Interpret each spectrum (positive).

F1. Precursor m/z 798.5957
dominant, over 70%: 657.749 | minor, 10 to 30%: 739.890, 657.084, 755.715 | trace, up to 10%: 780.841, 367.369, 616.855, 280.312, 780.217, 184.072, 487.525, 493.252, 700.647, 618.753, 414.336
The ion is C45H85NO8P+. A better scan would help confirm this. Some main peaks are unassigned, so the spectrum may be mixed. It comes off at 3597 s.

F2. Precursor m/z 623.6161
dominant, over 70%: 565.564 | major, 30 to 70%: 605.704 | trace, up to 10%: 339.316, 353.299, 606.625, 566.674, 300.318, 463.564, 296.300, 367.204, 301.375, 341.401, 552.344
Reads as inorganic or metal-containing ion. A better scan would help confirm this. Estimated probability 0.78. It comes off at 3601 s.

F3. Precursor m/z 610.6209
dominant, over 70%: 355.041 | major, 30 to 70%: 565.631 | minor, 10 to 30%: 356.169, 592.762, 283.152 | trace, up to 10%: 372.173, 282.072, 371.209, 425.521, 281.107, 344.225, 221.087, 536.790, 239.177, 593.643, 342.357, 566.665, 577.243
Reads as siloxane background ion. A better scan would help confirm this. Estimated probability 0.93. It comes off at 3602 s.

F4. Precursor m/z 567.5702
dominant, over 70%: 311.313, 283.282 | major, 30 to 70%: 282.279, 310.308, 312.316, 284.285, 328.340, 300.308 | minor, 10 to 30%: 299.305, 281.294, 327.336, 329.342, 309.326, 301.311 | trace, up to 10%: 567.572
The ion is C36H73N2O2+. The selected precursor is its M+2 isotope peak. It comes off at 3605 s.

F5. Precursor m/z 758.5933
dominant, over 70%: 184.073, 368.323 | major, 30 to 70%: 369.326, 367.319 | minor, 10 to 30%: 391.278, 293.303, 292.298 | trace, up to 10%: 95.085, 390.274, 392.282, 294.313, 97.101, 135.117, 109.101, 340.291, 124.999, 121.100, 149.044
By mass alone: 135.117 C10H15+, 109.101 C8H13+, 97.101 C7H13+, 95.085 C7H11+. It comes off at 3606 s.

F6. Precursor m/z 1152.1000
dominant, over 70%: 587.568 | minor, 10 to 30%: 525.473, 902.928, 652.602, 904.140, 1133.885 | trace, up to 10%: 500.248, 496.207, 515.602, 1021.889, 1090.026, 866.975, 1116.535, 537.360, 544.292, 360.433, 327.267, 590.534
Tentative composition C72H144N4NaO4+. Another ion of the same compound would help confirm this. Some main peaks are unassigned, so the spectrum may be mixed. It comes off at 3610 s.

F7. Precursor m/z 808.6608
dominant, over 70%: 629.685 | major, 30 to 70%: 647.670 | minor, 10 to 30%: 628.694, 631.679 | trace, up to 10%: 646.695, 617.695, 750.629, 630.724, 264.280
The ion is C48H90NO8+. A better scan would help confirm this. It comes off at 3612 s.

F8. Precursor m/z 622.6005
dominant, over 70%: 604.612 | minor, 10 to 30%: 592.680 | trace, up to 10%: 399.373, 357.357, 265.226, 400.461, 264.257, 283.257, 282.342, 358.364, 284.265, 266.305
Reads as inorganic or metal-containing ion. A better scan would help confirm this. Estimated probability 0.78. It comes off at 3626 s.

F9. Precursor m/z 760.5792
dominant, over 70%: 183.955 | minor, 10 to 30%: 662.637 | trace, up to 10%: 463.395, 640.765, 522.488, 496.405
Tentative composition C42H83NO8P+. Estimated probability 0.71. It comes off at 3630 s.

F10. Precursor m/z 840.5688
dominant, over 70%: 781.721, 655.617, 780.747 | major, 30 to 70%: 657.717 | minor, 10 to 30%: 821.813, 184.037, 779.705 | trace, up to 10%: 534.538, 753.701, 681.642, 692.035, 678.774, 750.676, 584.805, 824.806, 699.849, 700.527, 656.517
Tentative composition C46H83NO10P+. A better scan would help confirm this. It comes off at 3631 s.

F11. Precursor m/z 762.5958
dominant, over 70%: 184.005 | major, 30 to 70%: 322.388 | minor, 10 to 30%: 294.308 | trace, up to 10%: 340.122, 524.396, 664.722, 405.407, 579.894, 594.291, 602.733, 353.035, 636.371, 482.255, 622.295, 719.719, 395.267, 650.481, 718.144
Tentative composition C42H85NO8P+. Some main peaks are unassigned, so the spectrum may be mixed. It comes off at 3634 s.

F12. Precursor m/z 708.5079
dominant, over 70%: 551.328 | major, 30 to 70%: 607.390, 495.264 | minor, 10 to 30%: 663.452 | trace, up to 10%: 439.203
Neutral losses: C2H7N to 663.452. Formula candidates: C44H71NO4P+ 0.13. It comes off at 3635 s.

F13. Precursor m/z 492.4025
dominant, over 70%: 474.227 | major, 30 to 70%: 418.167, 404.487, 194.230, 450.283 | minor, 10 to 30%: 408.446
Tentative composition C30H54NO4+. A better scan would help confirm this. It comes off at 3638 s.

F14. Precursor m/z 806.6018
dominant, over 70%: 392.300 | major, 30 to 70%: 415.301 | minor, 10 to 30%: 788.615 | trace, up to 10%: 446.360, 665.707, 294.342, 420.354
The ion is C47H85NO7P+. A better scan would help confirm this. It comes off at 3639 s.

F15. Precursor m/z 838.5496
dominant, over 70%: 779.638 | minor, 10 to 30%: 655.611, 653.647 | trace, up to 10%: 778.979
Tentative composition C46H79NO10P+. The selected precursor is its M+2 isotope peak. It comes off at 3642 s.

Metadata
Organism: Mus musculus
Mass spectrometer: LTQ Orbitrap Velos
Material: brain cortex
Treatment: West Nile virus E218A mutant
Method: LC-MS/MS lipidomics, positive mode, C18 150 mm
Strain: C57BL/6J
Time: 2 days
Extract: MPLEx chloroform/methanol, lipid phase
Title: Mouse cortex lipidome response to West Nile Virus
Keywords: omics, lipidomics, WNV
